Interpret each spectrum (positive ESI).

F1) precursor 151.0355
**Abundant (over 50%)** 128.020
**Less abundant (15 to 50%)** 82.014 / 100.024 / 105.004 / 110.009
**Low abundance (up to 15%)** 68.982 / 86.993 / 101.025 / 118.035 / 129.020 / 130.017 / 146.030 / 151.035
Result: Reads as magnesium adduct ion (MgC5H7N2O2+). It comes off at 0.1 min.

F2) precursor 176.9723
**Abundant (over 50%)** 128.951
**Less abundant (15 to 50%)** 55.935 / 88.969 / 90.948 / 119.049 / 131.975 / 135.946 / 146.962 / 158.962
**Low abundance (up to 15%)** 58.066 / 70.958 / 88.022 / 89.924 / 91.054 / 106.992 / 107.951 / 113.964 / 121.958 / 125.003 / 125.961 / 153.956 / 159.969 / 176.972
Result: Reads as inorganic or metal-containing ion. It comes off at 0.1 min.

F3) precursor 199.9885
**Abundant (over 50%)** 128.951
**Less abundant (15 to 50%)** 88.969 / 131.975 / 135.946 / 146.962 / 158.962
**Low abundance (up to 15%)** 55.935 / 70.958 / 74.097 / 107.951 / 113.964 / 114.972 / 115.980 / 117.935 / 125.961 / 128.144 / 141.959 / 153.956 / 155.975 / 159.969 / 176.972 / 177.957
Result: Reads as inorganic or metal-containing ion. It comes off at 0.1 min.

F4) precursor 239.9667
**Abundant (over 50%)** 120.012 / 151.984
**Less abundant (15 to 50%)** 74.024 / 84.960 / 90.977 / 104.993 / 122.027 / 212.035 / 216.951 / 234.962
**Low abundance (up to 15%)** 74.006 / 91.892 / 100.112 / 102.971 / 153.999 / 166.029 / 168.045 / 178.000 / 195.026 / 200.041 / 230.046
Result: Reads as calcium adduct ion (CaC10H4N2OS+). It comes off at 0.2 min.

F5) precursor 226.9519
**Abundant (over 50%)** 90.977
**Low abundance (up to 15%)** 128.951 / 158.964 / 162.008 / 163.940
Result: Reads as inorganic or metal-containing ion. It comes off at 0.2 min.

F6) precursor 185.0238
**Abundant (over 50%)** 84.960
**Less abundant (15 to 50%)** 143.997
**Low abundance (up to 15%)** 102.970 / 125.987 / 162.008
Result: Reads as calcium adduct ion (CaC5H9N2O3+). It comes off at 0.2 min.

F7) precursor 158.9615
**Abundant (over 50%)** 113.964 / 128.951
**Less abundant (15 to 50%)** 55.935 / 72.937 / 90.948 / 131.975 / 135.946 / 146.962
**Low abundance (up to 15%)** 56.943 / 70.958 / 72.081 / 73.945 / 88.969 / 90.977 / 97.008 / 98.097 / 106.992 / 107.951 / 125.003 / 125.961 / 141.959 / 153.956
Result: Reads as inorganic or metal-containing ion. It comes off at 0.1 min.

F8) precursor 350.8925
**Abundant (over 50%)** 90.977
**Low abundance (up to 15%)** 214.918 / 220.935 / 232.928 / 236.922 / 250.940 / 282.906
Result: Reads as inorganic or metal-containing ion. It comes off at 0.2 min.

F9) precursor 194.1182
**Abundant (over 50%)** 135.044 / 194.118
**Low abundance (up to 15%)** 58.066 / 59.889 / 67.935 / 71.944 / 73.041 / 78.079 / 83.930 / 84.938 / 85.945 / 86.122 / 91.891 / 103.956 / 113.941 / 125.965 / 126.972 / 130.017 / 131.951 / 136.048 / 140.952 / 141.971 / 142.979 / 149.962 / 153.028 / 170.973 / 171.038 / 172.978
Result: Ion formula probably C11H16NO2+. It comes off at 0.0 min.

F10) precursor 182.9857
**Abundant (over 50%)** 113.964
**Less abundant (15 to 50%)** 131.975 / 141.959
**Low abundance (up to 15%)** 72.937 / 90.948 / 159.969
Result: Reads as inorganic or metal-containing ion. It comes off at 0.1 min.

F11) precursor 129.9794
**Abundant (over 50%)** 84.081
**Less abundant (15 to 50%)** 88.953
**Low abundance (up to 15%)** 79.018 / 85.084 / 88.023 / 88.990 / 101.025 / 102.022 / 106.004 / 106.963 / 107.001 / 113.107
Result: Reads as nickel adduct ion (NiC3H6NO+). A better scan would help confirm this. It comes off at 0.2 min.

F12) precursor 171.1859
**Abundant (over 50%)** 100.112 [C6H14N+]
**Less abundant (15 to 50%)** 130.967 / 148.977
**Low abundance (up to 15%)** 72.081 [C4H10N+] / 84.960 / 86.097 [C5H12N+] / 88.953 / 89.940 / 101.116 / 107.951 / 128.144 [C8H18N+] / 142.147 / 171.186 [precursor]
Result: Likely formula C10H22N2 ([M+H]+, ion C10H23N2+). A better scan would help confirm this. It comes off at 0.1 min.
Possible structures for C10H22N2 [M+H]+ (probability): N,N,N',N'-tetraethylethene-1,2-diamine, CCN(C=CN(CC)CC)CC: 16%; not listed: 84%

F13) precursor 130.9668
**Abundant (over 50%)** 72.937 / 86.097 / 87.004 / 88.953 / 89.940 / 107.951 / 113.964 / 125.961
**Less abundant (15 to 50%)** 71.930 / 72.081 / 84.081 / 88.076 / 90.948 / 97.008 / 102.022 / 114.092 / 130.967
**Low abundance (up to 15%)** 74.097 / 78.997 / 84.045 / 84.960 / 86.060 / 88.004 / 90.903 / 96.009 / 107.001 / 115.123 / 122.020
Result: Reads as iron adduct ion (FeC2H5NO2+). It comes off at 0.1 min.

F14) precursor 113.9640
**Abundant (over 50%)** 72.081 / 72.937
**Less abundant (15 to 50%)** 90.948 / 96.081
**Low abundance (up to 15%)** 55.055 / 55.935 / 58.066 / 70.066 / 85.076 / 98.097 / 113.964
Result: Reads as iron adduct ion (FeC2H4NO+). A better scan would help confirm this. It comes off at 0.1 min.

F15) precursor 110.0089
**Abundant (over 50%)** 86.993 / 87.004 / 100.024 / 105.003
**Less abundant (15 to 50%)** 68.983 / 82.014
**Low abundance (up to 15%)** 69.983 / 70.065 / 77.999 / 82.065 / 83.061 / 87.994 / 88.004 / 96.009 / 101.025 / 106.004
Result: Reads as magnesium adduct ion (MgC3H4NO2+). It comes off at 0.1 min.

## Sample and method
Organism: Homo sapiens
Acquired on: Q Exactive
Material: serum
Dataset: U19 T1000 Serum Untargeted Metabolomics
